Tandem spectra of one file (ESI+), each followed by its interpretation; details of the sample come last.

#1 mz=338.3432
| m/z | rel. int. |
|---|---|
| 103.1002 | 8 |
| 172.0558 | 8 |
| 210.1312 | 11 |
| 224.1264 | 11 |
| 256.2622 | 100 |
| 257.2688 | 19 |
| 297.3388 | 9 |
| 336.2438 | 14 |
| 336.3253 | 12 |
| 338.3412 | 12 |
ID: [M+H]+ of C22H43NO; probably N-cyclohexylhexadecanamide, CCCCCCCCCCCCCCCC(=O)NC1CCCCC1 or a near isomer. Class: Fatty Acyls. A better scan would help confirm this. Confidence 0.70. It comes off at 549 s.
Possible structures for C22H43NO [M+H]+ (probability): N-cyclohexylhexadecanamide, CCCCCCCCCCCCCCCC(=O)NC1CCCCC1 70%; something else 30%
Peaks: 338.3412 C22H44NO+ precursor; 256.2622 C16H34NO+

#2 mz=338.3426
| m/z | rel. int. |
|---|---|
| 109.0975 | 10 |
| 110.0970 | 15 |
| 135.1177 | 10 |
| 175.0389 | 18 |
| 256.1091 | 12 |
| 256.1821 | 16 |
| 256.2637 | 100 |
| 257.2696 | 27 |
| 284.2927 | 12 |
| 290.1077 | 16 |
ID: Likely formula C22H43NO ([M+H]+, ion C22H44NO+). A better scan would help confirm this. Confidence 0.87. It comes off at 539 s.
Possible structures for C22H43NO [M+H]+ (probability): N-cyclohexylhexadecanamide, CCCCCCCCCCCCCCCC(=O)NC1CCCCC1 31%; something else 69%
Peaks: 284.2927 C18H38NO+; 256.2637 C16H34NO+; 135.1177 C10H15+; 110.0970 C7H12N+

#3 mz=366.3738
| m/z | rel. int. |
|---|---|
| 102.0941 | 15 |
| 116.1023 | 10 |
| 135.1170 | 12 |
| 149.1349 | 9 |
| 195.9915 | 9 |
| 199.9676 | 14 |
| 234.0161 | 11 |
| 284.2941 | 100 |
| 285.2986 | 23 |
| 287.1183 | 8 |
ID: [M+H]+ of C24H47NO; probably N-cyclohexyloctadecanamide, CCCCCCCCCCCCCCCCCC(=O)NC1CCCCC1 or a near isomer. A better scan would help confirm this. Confidence 0.73. It comes off at 528 s.
Possible structures for C24H47NO [M+H]+ (probability): N-cyclohexyloctadecanamide, CCCCCCCCCCCCCCCCCC(=O)NC1CCCCC1 73%; something else 27%
Peaks: 284.2941 C18H38NO+; 135.1170 C10H15+

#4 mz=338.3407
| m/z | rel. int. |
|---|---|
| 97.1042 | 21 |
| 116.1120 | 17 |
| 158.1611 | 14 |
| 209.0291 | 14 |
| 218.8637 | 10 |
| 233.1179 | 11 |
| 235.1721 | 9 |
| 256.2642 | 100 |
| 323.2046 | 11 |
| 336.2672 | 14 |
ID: Best ion formula, uncertain: C22H44NO+. Much of the strong signal is not assigned to this ion. It comes off at 536 s.

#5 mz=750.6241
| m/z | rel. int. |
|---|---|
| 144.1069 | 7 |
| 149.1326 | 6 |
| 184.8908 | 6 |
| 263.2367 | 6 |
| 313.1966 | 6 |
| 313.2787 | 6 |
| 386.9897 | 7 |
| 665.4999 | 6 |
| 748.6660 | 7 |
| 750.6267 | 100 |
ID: Best ion formula, uncertain: C45H84NO7+. It comes off at 514 s.

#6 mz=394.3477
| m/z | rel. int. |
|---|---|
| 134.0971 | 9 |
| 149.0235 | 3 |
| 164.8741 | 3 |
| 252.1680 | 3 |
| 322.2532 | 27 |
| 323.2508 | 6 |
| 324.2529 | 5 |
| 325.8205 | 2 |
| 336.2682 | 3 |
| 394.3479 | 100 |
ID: Tentatively DODPA, CC(C)(C)CC(C)(C)c1ccc(Nc2ccc(C(C)(C)CC(C)(C)C)cc2)cc1 (C28H43N, [M+H]+). Class: Benzene and substituted derivatives. Confidence 0.57. It comes off at 543 s.
Possible structures for C28H43N [M+H]+ (probability): DODPA, CC(C)(C)CC(C)(C)c1ccc(Nc2ccc(C(C)(C)CC(C)(C)C)cc2)cc1 57%; something else 43%
Peaks: 394.3479 C28H44N+ precursor; 336.2682 C24H34N+; 322.2532 C23H32N+; 134.0971 C9H12N+

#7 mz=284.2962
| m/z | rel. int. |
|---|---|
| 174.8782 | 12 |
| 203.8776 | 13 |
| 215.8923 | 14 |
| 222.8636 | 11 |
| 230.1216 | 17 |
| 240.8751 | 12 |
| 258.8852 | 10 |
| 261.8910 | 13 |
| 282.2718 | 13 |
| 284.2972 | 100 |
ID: Best ion formula, uncertain: C18H38NO+. A better scan would help confirm this. Much of the strong signal is not assigned to this ion. It comes off at 539 s.

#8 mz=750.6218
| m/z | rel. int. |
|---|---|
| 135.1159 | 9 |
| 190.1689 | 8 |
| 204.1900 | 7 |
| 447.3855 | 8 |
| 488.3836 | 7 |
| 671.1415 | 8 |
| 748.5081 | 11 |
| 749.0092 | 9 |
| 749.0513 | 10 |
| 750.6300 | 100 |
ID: Best ion formula, uncertain: C45H84NO7+. It comes off at 553 s.

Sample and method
Mass spectrometer: maXis
Method: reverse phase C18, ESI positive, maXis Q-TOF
Run type: blank
Data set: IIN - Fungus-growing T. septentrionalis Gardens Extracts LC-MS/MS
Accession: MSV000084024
